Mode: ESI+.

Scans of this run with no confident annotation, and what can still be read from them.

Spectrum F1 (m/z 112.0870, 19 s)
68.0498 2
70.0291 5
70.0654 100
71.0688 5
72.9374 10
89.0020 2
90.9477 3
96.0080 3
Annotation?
Likely Histamine, NCCc1c[nH]cn1 (C5H9N3, [M+H]+). This scan alone may not settle the call. Estimated probability 0.75.
Candidates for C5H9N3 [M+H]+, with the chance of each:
- Histamine, NCCc1c[nH]cn1: 0.75
- none of these: 0.25

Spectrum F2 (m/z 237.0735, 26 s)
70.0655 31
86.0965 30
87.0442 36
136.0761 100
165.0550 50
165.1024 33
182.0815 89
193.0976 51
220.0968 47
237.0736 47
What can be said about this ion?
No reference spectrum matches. Formula: undetermined. Low-mass fragments fit 87.0442 C4H7O2+, 86.0965 C5H12N+, 70.0655 C4H8N+.

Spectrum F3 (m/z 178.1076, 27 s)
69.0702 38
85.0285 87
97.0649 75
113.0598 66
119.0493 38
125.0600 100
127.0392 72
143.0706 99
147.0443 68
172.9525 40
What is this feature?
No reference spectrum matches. Ranked ion formulas (unconfirmed): C7H16NO4+, score 0.48. Precursor loses H2O + NH3 to 143.0706. Low-mass fragments fit 69.0702 C5H9+.

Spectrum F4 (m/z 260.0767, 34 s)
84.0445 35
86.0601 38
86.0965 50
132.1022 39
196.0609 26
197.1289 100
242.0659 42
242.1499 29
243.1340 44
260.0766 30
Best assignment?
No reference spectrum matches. Formula: undetermined. Precursor loses H2O to 242.0659, CH2O2 + H2O to 196.0609, C6H8O6 to 84.0445. Low-mass fragments fit 86.0965 C5H12N+, 86.0601 C4H8NO+, 84.0445 C4H6NO+.

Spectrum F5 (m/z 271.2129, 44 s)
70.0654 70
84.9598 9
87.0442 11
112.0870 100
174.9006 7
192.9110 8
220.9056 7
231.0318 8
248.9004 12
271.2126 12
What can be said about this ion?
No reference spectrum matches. Ranked ion formulas (unconfirmed): C13H27N4O2+, score 0.29. Low-mass fragments fit 112.0870 C5H10N3+, 70.0654 C4H8N+.

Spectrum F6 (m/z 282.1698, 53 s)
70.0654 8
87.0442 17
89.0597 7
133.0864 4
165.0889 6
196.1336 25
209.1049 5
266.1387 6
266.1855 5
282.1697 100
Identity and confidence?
Ion formula probably C15H24NO4+. Estimated probability 0.84.

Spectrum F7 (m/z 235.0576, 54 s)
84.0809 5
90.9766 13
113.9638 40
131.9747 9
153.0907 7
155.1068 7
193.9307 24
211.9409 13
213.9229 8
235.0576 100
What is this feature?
Reads as inorganic or metal-containing ion. This scan alone may not settle the call. Estimated probability 0.78.

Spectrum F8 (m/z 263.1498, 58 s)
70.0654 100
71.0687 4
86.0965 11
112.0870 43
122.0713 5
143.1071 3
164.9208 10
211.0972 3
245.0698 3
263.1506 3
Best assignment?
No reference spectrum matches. Ranked ion formulas (unconfirmed): C13H19N4O2+, score 0.42. Low-mass fragments fit 112.0870 C5H10N3+, 86.0965 C5H12N+, 70.0654 C4H8N+.

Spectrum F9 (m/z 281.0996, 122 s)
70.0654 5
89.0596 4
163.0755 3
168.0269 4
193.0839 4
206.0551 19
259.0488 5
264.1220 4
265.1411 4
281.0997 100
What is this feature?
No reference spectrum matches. Formula: undetermined. Low-mass fragments fit 89.0596 C4H9O2+, 70.0654 C4H8N+.

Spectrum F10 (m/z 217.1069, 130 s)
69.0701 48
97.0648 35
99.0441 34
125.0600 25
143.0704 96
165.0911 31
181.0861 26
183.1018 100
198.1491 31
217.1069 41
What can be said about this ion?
The ion is C10H17O5+. Estimated probability 0.98.

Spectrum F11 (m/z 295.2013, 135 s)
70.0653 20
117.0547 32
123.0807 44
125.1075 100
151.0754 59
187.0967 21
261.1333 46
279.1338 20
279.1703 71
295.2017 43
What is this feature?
Ion formula probably C16H27N2O3+. Estimated probability 0.59.

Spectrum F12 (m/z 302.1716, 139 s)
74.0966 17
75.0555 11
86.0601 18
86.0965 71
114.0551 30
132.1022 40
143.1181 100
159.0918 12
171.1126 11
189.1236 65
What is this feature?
Ion formula probably C13H24N3O5+. This scan alone may not settle the call. Estimated probability 0.75.

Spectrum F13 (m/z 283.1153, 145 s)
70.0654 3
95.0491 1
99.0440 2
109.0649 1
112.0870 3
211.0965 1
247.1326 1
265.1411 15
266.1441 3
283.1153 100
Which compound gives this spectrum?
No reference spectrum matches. Formula: undetermined. Low-mass fragments fit 112.0870 C5H10N3+, 109.0649 C7H9O+, 99.0440 C5H7O2+, 95.0491 C6H7O+, 70.0654 C4H8N+.

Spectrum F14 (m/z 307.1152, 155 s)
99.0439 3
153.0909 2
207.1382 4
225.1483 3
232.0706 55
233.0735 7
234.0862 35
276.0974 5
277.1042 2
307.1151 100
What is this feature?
Likely formula C14H20O6 ([M+Na]+, ion C14H20NaO6+). Estimated probability 0.85.
Candidates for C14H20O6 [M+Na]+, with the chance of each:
- COc1cc(C=CCO)cc(OC)c1OC(CO)CO: 0.10
- none of these: 0.90

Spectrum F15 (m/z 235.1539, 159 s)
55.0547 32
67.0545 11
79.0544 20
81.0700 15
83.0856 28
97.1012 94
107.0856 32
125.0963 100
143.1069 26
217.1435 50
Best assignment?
A weak lead: MG 8:0;O, C11H22O5, [M+H]+. Estimated probability 0.76.

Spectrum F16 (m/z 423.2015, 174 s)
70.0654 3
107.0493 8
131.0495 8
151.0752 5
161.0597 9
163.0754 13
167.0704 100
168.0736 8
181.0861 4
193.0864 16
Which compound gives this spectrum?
Tentatively 5,5'-Dimethoxysecoisolariciresinol, COc1cc(CC(CO)C(CO)Cc2cc(OC)c(O)c(OC)c2)cc(OC)c1O (C22H30O8, [M+H]+). Class: Dibenzylbutane lignans. Estimated probability 0.55.
Candidates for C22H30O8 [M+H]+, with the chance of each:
- 5,5'-Dimethoxysecoisolariciresinol, COc1cc(CC(CO)C(CO)Cc2cc(OC)c(O)c(OC)c2)cc(OC)c1O: 0.55
- COc1cc(CC(O)C(O)CC(O)CCc2cc(OC)c(O)c(OC)c2)ccc1O: 0.04
- none of these: 0.41

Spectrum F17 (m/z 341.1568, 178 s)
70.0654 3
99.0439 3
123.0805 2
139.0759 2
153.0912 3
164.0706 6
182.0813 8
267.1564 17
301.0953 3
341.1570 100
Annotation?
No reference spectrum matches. Formula: undetermined. Precursor loses C2H2O3 to 267.1564. Low-mass fragments fit 139.0759 C8H11O2+, 123.0805 C8H11O+, 99.0439 C5H7O2+, 70.0654 C4H8N+.

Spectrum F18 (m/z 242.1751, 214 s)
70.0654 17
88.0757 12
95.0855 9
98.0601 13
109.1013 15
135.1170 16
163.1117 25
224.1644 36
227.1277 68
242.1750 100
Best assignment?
Ion formula probably C13H24NO3+. Estimated probability 0.84.

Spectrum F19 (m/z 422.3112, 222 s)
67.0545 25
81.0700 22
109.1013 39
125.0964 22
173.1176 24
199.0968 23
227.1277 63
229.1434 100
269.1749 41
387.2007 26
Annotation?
A weak lead: MG 18:1;O3, C21H40O7, [M+NH4]+. Estimated probability 0.51.

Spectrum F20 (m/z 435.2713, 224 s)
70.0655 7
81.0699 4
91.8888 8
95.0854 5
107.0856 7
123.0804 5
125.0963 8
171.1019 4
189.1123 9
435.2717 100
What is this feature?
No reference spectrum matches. Formula: undetermined. Low-mass fragments fit 125.0963 C8H13O+, 123.0804 C8H11O+, 107.0856 C8H11+, 95.0854 C7H11+, 70.0655 C4H8N+.

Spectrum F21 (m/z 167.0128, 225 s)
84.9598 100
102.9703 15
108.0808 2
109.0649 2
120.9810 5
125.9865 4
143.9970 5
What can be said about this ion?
Likely calcium adduct ion: CaC5H7N2O2+. Estimated probability 0.89.

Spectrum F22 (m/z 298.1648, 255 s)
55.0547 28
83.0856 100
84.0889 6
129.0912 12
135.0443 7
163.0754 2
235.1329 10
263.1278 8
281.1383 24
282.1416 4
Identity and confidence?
Likely 3-(4-carboxy-4-methylpentoxy)-4-methylbenzoic acid, Cc1ccc(C(=O)O)cc1OCCCC(C)(C)C(=O)O (C15H20O5, [M+NH4]+). Estimated probability 0.72.
Candidates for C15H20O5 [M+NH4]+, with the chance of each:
- 3-(4-carboxy-4-methylpentoxy)-4-methylbenzoic acid, Cc1ccc(C(=O)O)cc1OCCCC(C)(C)C(=O)O: 0.72
- none of these: 0.28

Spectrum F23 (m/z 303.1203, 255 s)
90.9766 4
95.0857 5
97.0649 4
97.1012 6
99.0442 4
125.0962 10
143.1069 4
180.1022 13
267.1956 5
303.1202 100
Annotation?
Ion formula probably C15H20NaO5+. Estimated probability 0.63.
Candidates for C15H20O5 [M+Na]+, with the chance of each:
- diethyl 2-[(3-methoxyphenyl)methyl]propanedioate, CCOC(=O)C(Cc1cccc(OC)c1)C(=O)OCC: 0.09
- 3-(4-methoxyphenyl)-2,2-dimethylhexanedioic acid, COc1ccc(C(CCC(=O)O)C(C)(C)C(=O)O)cc1: 0.06
- 7-(3,4-dimethoxyphenyl)-7-oxoheptanoic acid, COc1ccc(C(=O)CCCCCC(=O)O)cc1OC: 0.04
- none of these: 0.81

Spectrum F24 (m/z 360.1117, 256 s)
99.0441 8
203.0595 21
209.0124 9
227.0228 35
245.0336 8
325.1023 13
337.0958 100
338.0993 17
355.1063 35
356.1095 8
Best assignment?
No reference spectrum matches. Formula: undetermined. Low-mass fragments fit 99.0441 C5H7O2+.

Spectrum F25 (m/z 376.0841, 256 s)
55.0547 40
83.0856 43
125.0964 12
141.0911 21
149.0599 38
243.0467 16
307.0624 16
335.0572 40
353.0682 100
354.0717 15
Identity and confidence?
Ion formula probably C17H15N5NaO2S+.

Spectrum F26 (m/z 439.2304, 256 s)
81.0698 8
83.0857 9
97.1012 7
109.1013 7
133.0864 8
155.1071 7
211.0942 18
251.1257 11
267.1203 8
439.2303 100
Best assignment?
Ion formula probably C21H36NaO8+. Estimated probability 0.79.

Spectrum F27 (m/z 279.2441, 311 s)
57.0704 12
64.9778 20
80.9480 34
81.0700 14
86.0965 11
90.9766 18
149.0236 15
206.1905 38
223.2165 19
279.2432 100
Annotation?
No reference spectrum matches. Formula: undetermined. Low-mass fragments fit 86.0965 C5H12N+, 81.0700 C6H9+, 57.0704 C4H9+.

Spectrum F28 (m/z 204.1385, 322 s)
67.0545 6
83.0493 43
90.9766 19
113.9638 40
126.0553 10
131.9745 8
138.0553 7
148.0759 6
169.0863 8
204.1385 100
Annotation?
Ion formula probably C13H18NO+.
